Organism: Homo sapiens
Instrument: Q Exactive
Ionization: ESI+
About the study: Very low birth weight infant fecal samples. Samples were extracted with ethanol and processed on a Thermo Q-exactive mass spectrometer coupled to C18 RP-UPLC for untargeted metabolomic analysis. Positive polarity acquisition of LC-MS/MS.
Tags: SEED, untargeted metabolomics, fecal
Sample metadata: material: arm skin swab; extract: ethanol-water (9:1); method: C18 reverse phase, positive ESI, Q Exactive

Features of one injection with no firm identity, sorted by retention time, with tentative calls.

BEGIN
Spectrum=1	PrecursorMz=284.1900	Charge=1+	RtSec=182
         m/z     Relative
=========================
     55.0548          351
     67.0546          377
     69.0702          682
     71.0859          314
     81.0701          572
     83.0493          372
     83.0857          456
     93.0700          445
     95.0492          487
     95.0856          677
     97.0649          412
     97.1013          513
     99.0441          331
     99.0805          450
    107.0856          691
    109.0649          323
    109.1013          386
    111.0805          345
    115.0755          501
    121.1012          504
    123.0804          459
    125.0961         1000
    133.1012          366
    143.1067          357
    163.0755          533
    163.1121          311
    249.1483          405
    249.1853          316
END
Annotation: Fragments with one fitting formula: 133.1012 C10H13+, 109.1013 C8H13+, 107.0856 C8H11+, 97.1013 C7H13+, 95.0856 C7H11+, 93.0700 C7H9+, 83.0857 C6H11+, 81.0701 C6H9+, 71.0859 C5H11+, 69.0702 C5H9+, 67.0546 C5H7+, 55.0548 C4H7+. No formula scored well. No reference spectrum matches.

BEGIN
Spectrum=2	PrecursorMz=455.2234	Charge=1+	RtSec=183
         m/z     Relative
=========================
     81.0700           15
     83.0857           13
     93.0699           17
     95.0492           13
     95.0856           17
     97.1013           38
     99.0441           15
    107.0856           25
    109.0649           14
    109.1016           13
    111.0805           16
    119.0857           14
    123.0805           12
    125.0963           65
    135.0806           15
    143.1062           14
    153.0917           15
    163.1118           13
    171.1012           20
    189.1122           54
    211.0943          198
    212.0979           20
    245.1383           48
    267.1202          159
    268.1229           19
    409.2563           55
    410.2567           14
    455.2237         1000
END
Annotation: Tentative composition C21H36NaO9+.
Peaks: m/z 455.2237 C21H36NaO9+ (precursor) | m/z 267.1202 C12H20NaO5+ | m/z 245.1383 C12H21O5+ | m/z 211.0943 C9H16NaO4+ | m/z 189.1122 C9H17O4+ | m/z 171.1012 C9H15O3+ | m/z 163.1118 C11H15O+ | m/z 153.0917 C9H13O2+ | m/z 143.1062 C8H15O2+ | m/z 135.0806 C9H11O+ | m/z 119.0857 C9H11+ | m/z 111.0805 C7H11O+ | m/z 109.1016 C8H13+ | m/z 109.0649 C7H9O+ | m/z 107.0856 C8H11+ | m/z 99.0441 C5H7O2+ | m/z 97.1013 C7H13+ | m/z 95.0856 C7H11+ | m/z 95.0492 C6H7O+ | m/z 93.0699 C7H9+ | m/z 83.0857 C6H11+ | m/z 81.0700 C6H9+

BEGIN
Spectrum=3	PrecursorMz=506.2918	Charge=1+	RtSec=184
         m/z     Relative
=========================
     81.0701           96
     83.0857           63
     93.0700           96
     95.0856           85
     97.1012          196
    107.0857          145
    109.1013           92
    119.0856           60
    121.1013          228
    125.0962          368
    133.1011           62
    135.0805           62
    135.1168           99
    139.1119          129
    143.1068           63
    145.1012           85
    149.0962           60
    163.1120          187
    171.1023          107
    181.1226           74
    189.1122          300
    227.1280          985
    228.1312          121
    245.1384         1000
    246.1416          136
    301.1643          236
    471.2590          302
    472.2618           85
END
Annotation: Tentative composition C24H44NO10+. This scan alone may not settle the call. (p = 0.69).
Peaks: m/z 471.2590 C24H39O9+ (loss of H2O + NH3) | m/z 301.1643 C15H25O6+ | m/z 245.1384 C12H21O5+ | m/z 227.1280 C12H19O4+ | m/z 189.1122 C9H17O4+ | m/z 181.1226 C11H17O2+ | m/z 171.1023 C9H15O3+ | m/z 163.1120 C11H15O+ | m/z 149.0962 C10H13O+ | m/z 145.1012 C11H13+ | m/z 143.1068 C8H15O2+ | m/z 139.1119 C9H15O+ | m/z 135.1168 C10H15+ | m/z 135.0805 C9H11O+ | m/z 133.1011 C10H13+ | m/z 119.0856 C9H11+ | m/z 109.1013 C8H13+ | m/z 107.0857 C8H11+ | m/z 97.1012 C7H13+ | m/z 95.0856 C7H11+ | m/z 93.0700 C7H9+ | m/z 83.0857 C6H11+ | m/z 81.0701 C6H9+

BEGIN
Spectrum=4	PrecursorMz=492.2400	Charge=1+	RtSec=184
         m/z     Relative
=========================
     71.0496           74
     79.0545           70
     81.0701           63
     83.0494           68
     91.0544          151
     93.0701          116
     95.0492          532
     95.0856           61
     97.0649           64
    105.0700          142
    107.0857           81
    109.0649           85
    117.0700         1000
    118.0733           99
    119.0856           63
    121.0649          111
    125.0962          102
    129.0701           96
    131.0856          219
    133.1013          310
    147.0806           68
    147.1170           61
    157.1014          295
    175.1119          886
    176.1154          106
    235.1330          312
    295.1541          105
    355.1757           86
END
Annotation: Tentative composition C22H38NO11+. This scan alone may not settle the call. (p = 0.71).
Peaks: m/z 355.1757 C18H27O7+ | m/z 295.1541 C16H23O5+ | m/z 235.1330 C14H19O3+ | m/z 175.1119 C12H15O+ | m/z 157.1014 C12H13+ | m/z 147.1170 C11H15+ | m/z 147.0806 C10H11O+ | m/z 133.1013 C10H13+ | m/z 131.0856 C10H11+ | m/z 129.0701 C10H9+ | m/z 121.0649 C8H9O+ | m/z 119.0856 C9H11+ | m/z 117.0700 C9H9+ | m/z 109.0649 C7H9O+ | m/z 107.0857 C8H11+ | m/z 105.0700 C8H9+ | m/z 97.0649 C6H9O+ | m/z 95.0856 C7H11+ | m/z 95.0492 C6H7O+ | m/z 93.0701 C7H9+ | m/z 91.0544 C7H7+ | m/z 83.0494 C5H7O+ | m/z 81.0701 C6H9+ | m/z 79.0545 C6H7+ | m/z 71.0496 C4H7O+

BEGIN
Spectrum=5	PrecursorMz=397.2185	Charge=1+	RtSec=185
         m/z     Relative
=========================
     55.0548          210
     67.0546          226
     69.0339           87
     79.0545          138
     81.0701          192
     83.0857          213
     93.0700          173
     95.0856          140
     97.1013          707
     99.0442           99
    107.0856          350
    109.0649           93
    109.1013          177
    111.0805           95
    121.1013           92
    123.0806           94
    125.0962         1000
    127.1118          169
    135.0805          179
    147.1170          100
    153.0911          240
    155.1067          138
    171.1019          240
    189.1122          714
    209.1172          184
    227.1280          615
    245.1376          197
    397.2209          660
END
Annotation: Fragments with one fitting formula: 147.1170 C11H15+, 109.1013 C8H13+, 107.0856 C8H11+, 97.1013 C7H13+, 95.0856 C7H11+, 93.0700 C7H9+, 83.0857 C6H11+, 81.0701 C6H9+, 79.0545 C6H7+, 67.0546 C5H7+, 55.0548 C4H7+. Formula candidates: C19H34NaO7+ (100% of fragment height). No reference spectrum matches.

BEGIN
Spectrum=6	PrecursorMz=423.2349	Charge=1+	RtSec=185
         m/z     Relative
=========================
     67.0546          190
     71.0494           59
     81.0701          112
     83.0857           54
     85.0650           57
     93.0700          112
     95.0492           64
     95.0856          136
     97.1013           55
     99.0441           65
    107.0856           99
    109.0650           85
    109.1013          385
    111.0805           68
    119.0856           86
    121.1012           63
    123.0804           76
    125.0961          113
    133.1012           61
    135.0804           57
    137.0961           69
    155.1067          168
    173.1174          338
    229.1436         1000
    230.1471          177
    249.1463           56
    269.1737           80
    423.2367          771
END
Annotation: Ion C21H36NaO7+, likely [M+Na]+ of C21H36O7; structure open. This scan alone may not settle the call. (p = 0.73).
Peaks: m/z 423.2367 C21H36NaO7+ (precursor) | m/z 249.1463 C13H22NaO3+ | m/z 229.1436 C12H21O4+ | m/z 173.1174 C9H17O3+ | m/z 155.1067 C9H15O2+ | m/z 137.0961 C9H13O+ | m/z 135.0804 C9H11O+ | m/z 133.1012 C10H13+ | m/z 119.0856 C9H11+ | m/z 111.0805 C7H11O+ | m/z 109.1013 C8H13+ | m/z 109.0650 C7H9O+ | m/z 107.0856 C8H11+ | m/z 99.0441 C5H7O2+ | m/z 97.1013 C7H13+ | m/z 95.0856 C7H11+ | m/z 95.0492 C6H7O+ | m/z 93.0700 C7H9+ | m/z 85.0650 C5H9O+ | m/z 83.0857 C6H11+ | m/z 81.0701 C6H9+ | m/z 71.0494 C4H7O+ | m/z 67.0546 C5H7+

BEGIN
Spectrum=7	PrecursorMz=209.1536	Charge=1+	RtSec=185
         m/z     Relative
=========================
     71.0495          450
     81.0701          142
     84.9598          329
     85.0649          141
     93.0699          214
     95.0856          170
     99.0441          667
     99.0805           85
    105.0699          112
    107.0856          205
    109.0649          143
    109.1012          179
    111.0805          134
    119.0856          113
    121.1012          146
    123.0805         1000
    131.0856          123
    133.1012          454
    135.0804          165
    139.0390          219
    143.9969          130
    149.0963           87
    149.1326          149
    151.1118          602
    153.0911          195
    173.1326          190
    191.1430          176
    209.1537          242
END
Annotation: Ion C13H21O2+, likely [M+H]+ of C13H20O2; structure open. (p = 0.79).
Peaks: m/z 209.1537 C13H21O2+ (precursor) | m/z 191.1430 C13H19O+ (loss of H2O) | m/z 173.1326 C13H17+ (loss of 2 H2O) | m/z 153.0911 C9H13O2+ (loss of C4H8) | m/z 151.1118 C10H15O+ (loss of C3H6O) | m/z 149.1326 C11H17+ (loss of C2H4O2) | m/z 149.0963 C10H13O+ (loss of C3H8O) | m/z 135.0804 C9H11O+ (loss of C4H10O) | m/z 133.1012 C10H13+ (loss of C3H8O2) | m/z 131.0856 C10H11+ (loss of C3H10O2) | m/z 119.0856 C9H11+ (loss of C4H10O2) | m/z 111.0805 C7H11O+ (loss of C6H10O) | m/z 109.1012 C8H13+ | m/z 109.0649 C7H9O+ | m/z 107.0856 C8H11+ | m/z 105.0699 C8H9+ | m/z 99.0805 C6H11O+ | m/z 99.0441 C5H7O2+ | m/z 95.0856 C7H11+ | m/z 93.0699 C7H9+ | m/z 85.0649 C5H9O+ | m/z 81.0701 C6H9+ | m/z 71.0495 C4H7O+
Structure candidates for C13H20O2 [M+H]+, most likely first: CC(=O)C=CC12OC1(C)CCCC2(C)C, p=0.11 | 3,5,5-trimethyl-4-(3-oxobutyl)cyclohex-2-en-1-one, CC(=O)CCC1C(C)=CC(=O)CC1(C)C, p=0.09 | something else, p=0.80

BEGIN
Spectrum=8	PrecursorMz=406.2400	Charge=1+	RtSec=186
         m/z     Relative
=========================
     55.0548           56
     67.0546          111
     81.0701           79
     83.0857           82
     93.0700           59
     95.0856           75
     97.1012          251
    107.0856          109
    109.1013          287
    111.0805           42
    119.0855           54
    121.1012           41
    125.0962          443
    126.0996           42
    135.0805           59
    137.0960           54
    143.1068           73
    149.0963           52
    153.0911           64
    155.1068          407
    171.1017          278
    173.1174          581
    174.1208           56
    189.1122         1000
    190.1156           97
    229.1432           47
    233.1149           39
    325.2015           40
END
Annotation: Fragments with one fitting formula: 119.0855 C9H11+, 109.1013 C8H13+, 107.0856 C8H11+, 97.1012 C7H13+, 95.0856 C7H11+, 93.0700 C7H9+, 83.0857 C6H11+, 81.0701 C6H9+, 67.0546 C5H7+, 55.0548 C4H7+. No formula scored well. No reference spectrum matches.

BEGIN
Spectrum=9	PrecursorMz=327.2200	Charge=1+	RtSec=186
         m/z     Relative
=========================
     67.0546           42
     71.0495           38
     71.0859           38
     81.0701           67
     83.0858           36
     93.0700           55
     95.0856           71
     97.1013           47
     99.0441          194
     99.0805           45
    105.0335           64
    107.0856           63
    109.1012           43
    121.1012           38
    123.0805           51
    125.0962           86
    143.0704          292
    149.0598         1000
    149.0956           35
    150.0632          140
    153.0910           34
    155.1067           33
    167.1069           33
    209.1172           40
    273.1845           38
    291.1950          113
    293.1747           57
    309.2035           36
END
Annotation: Fragments with one fitting formula: 107.0856 C8H11+, 95.0856 C7H11+, 93.0700 C7H9+, 81.0701 C6H9+. No formula scored well. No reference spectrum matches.

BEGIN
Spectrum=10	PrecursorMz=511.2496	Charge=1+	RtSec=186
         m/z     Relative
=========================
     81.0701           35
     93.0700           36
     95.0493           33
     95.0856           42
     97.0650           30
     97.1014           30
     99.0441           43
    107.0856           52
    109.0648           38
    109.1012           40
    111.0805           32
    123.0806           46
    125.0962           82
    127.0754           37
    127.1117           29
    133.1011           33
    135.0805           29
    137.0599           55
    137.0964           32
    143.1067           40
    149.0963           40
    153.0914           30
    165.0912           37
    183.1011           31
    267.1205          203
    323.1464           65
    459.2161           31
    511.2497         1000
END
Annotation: Tentative composition C24H40NaO10+. (p = 0.78).
Peaks: m/z 511.2497 C24H40NaO10+ (precursor) | m/z 323.1464 C15H24NaO6+ | m/z 267.1205 C12H20NaO5+ | m/z 183.1011 C10H15O3+ | m/z 165.0912 C10H13O2+ | m/z 153.0914 C9H13O2+ | m/z 149.0963 C10H13O+ | m/z 143.1067 C8H15O2+ | m/z 137.0964 C9H13O+ | m/z 137.0599 C8H9O2+ | m/z 135.0805 C9H11O+ | m/z 133.1011 C10H13+ | m/z 127.1117 C8H15O+ | m/z 127.0754 C7H11O2+ | m/z 111.0805 C7H11O+ | m/z 109.1012 C8H13+ | m/z 109.0648 C7H9O+ | m/z 107.0856 C8H11+ | m/z 99.0441 C5H7O2+ | m/z 97.1014 C7H13+ | m/z 97.0650 C6H9O+ | m/z 95.0856 C7H11+ | m/z 95.0493 C6H7O+ | m/z 93.0700 C7H9+ | m/z 81.0701 C6H9+

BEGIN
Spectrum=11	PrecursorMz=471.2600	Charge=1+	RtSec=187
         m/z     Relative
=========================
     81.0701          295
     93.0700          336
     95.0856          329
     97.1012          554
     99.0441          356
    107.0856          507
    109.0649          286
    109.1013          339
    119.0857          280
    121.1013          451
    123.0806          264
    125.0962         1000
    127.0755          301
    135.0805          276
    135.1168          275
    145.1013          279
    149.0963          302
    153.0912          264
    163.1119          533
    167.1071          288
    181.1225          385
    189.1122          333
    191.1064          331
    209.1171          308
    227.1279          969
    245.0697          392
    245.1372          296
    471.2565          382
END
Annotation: Tentative composition C24H39O9+. (p = 0.88).
Peaks: m/z 471.2565 C24H39O9+ (precursor) | m/z 245.1372 C12H21O5+ | m/z 227.1279 C12H19O4+ | m/z 209.1171 C12H17O3+ | m/z 191.1064 C12H15O2+ | m/z 189.1122 C9H17O4+ | m/z 181.1225 C11H17O2+ | m/z 167.1071 C10H15O2+ | m/z 163.1119 C11H15O+ | m/z 153.0912 C9H13O2+ | m/z 149.0963 C10H13O+ | m/z 145.1013 C11H13+ | m/z 135.1168 C10H15+ | m/z 135.0805 C9H11O+ | m/z 127.0755 C7H11O2+ | m/z 119.0857 C9H11+ | m/z 109.1013 C8H13+ | m/z 109.0649 C7H9O+ | m/z 107.0856 C8H11+ | m/z 99.0441 C5H7O2+ | m/z 97.1012 C7H13+ | m/z 95.0856 C7H11+ | m/z 93.0700 C7H9+ | m/z 81.0701 C6H9+

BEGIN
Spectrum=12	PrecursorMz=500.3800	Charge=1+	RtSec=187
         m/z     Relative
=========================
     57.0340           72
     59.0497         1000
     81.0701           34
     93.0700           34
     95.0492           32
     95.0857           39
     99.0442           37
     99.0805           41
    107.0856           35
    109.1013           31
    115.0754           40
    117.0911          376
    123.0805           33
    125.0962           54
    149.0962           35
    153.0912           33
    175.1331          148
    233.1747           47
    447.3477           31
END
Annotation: [M+NH4]+ of C24H50O9; best candidate, uncertain: PPG (8), CC(O)COC(C)COC(C)COC(C)COC(C)COC(C)COC(C)COC(C)CO. (p = 0.69).
Peaks: m/z 233.1747 C12H25O4+ | m/z 175.1331 C9H19O3+ | m/z 117.0911 C6H13O2+ | m/z 99.0805 C6H11O+ | m/z 59.0497 C3H7O+ | m/z 57.0340 C3H5O+
Structure candidates for C24H50O9 [M+NH4]+, most likely first: PPG (8), CC(O)COC(C)COC(C)COC(C)COC(C)COC(C)COC(C)COC(C)CO, p=0.69 | CC(O)COC(C)COC(C)COC(C)COCC(C)OCC(C)OCC(C)OCC(C)O, p=0.06 | something else, p=0.25

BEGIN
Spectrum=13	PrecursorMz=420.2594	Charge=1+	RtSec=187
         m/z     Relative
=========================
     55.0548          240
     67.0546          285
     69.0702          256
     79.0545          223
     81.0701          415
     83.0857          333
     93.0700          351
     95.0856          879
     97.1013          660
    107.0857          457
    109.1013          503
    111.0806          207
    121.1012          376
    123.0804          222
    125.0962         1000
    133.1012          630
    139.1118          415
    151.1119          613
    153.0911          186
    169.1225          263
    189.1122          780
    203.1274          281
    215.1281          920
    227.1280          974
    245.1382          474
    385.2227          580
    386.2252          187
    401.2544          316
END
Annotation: Ion C20H38NO8+, likely [M+NH4]+ of C20H34O8; structure open. (p = 0.84).
Peaks: m/z 385.2227 C20H33O7+ (loss of H2O + NH3) | m/z 245.1382 C12H21O5+ | m/z 227.1280 C12H19O4+ | m/z 215.1281 C11H19O4+ | m/z 203.1274 C10H19O4+ | m/z 189.1122 C9H17O4+ | m/z 169.1225 C10H17O2+ | m/z 153.0911 C9H13O2+ | m/z 151.1119 C10H15O+ | m/z 139.1118 C9H15O+ | m/z 133.1012 C10H13+ | m/z 111.0806 C7H11O+ | m/z 109.1013 C8H13+ | m/z 107.0857 C8H11+ | m/z 97.1013 C7H13+ | m/z 95.0856 C7H11+ | m/z 93.0700 C7H9+ | m/z 83.0857 C6H11+ | m/z 81.0701 C6H9+ | m/z 79.0545 C6H7+ | m/z 69.0702 C5H9+ | m/z 67.0546 C5H7+ | m/z 55.0548 C4H7+

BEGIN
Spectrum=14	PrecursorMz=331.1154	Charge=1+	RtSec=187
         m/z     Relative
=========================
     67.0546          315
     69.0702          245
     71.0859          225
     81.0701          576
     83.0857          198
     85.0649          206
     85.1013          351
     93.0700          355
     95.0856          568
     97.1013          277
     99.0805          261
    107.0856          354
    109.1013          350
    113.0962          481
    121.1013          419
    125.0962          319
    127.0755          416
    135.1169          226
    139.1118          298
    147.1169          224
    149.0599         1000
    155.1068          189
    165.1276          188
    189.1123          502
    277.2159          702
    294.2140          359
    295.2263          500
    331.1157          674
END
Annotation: Tentative composition C18H19O6+. This scan alone may not settle the call. (p = 0.68).
Peaks: m/z 331.1157 C18H19O6+ (precursor) | m/z 149.0599 C9H9O2+ | m/z 147.1169 C11H15+ | m/z 135.1169 C10H15+ | m/z 127.0755 C7H11O2+ | m/z 113.0962 C7H13O+ | m/z 109.1013 C8H13+ | m/z 107.0856 C8H11+ | m/z 99.0805 C6H11O+ | m/z 97.1013 C7H13+ | m/z 95.0856 C7H11+ | m/z 93.0700 C7H9+ | m/z 85.1013 C6H13+ | m/z 85.0649 C5H9O+ | m/z 83.0857 C6H11+ | m/z 81.0701 C6H9+ | m/z 71.0859 C5H11+ | m/z 69.0702 C5H9+ | m/z 67.0546 C5H7+

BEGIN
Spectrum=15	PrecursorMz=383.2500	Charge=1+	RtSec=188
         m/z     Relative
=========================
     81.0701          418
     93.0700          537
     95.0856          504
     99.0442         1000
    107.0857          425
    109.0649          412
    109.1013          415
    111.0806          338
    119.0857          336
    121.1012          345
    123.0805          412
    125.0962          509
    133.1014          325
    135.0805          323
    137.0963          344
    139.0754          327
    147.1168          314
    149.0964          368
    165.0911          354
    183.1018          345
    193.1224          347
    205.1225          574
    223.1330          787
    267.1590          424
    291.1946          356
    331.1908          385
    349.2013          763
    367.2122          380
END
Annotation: Fragments with one fitting formula: 147.1168 C11H15+, 133.1014 C10H13+, 119.0857 C9H11+, 109.1013 C8H13+, 107.0857 C8H11+, 95.0856 C7H11+, 93.0700 C7H9+, 81.0701 C6H9+. No formula scored well. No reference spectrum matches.

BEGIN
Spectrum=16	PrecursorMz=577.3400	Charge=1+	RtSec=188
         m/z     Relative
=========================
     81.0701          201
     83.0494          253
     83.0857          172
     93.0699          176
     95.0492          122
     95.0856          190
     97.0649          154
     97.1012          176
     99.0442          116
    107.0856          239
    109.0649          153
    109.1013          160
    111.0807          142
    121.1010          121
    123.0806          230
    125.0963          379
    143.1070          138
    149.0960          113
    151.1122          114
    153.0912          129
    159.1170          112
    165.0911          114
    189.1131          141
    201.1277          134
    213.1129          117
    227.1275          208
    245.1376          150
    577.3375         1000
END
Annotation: The ion is C32H49O9+. This scan alone may not settle the call. (p = 0.93).
Peaks: m/z 577.3375 C32H49O9+ (precursor) | m/z 245.1376 C12H21O5+ | m/z 227.1275 C12H19O4+ | m/z 213.1129 C11H17O4+ | m/z 201.1277 C14H17O+ | m/z 189.1131 C9H17O4+ | m/z 165.0911 C10H13O2+ | m/z 159.1170 C12H15+ | m/z 153.0912 C9H13O2+ | m/z 151.1122 C10H15O+ | m/z 149.0960 C10H13O+ | m/z 143.1070 C8H15O2+ | m/z 111.0807 C7H11O+ | m/z 109.1013 C8H13+ | m/z 109.0649 C7H9O+ | m/z 107.0856 C8H11+ | m/z 99.0442 C5H7O2+ | m/z 97.1012 C7H13+ | m/z 97.0649 C6H9O+ | m/z 95.0856 C7H11+ | m/z 95.0492 C6H7O+ | m/z 93.0699 C7H9+ | m/z 83.0857 C6H11+ | m/z 83.0494 C5H7O+ | m/z 81.0701 C6H9+

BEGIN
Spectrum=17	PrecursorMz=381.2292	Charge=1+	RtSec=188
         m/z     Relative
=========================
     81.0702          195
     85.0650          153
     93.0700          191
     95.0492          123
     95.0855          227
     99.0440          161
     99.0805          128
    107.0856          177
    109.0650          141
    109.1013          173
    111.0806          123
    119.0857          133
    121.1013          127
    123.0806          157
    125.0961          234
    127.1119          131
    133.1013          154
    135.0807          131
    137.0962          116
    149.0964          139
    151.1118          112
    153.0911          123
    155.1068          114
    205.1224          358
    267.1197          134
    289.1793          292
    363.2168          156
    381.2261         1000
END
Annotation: Tentatively the lipid MG 18:5;O2 (C21H32O6, [M+H]+). This scan alone may not settle the call. (p = 0.70).
Peaks: m/z 381.2261 C21H33O6+ (precursor) | m/z 363.2168 C21H31O5+ (loss of H2O) | m/z 289.1793 C18H25O3+ (loss of C3H8O3) | m/z 205.1224 C13H17O2+ | m/z 155.1068 C9H15O2+ | m/z 153.0911 C9H13O2+ | m/z 151.1118 C10H15O+ | m/z 149.0964 C10H13O+ | m/z 137.0962 C9H13O+ | m/z 135.0807 C9H11O+ | m/z 133.1013 C10H13+ | m/z 127.1119 C8H15O+ | m/z 119.0857 C9H11+ | m/z 111.0806 C7H11O+ | m/z 109.1013 C8H13+ | m/z 109.0650 C7H9O+ | m/z 107.0856 C8H11+ | m/z 99.0805 C6H11O+ | m/z 99.0440 C5H7O2+ | m/z 95.0855 C7H11+ | m/z 95.0492 C6H7O+ | m/z 93.0700 C7H9+ | m/z 85.0650 C5H9O+ | m/z 81.0702 C6H9+

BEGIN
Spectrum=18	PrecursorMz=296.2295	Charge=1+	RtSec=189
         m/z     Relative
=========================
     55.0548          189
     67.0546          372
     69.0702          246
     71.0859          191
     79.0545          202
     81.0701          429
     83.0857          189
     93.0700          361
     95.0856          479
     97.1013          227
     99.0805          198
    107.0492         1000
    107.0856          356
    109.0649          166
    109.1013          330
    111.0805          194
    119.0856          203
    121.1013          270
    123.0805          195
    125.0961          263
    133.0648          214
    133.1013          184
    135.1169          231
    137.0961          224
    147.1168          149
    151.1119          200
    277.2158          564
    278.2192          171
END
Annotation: Tentative composition C18H31O3+. What was isolated is the M+1 isotope of that ion. (p = 0.59)

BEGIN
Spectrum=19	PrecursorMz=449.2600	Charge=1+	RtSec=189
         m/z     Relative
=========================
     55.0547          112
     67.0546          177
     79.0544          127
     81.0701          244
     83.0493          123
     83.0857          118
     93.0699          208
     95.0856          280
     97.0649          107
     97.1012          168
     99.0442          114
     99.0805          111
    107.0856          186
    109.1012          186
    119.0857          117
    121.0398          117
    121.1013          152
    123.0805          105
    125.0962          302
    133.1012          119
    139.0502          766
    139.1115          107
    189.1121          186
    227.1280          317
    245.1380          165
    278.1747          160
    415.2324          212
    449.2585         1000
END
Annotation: Fragments with one fitting formula: 133.1012 C10H13+, 119.0857 C9H11+, 109.1012 C8H13+, 107.0856 C8H11+, 97.1012 C7H13+, 95.0856 C7H11+, 93.0699 C7H9+, 83.0857 C6H11+, 81.0701 C6H9+, 79.0544 C6H7+, 67.0546 C5H7+, 55.0547 C4H7+. No formula scored well. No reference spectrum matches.
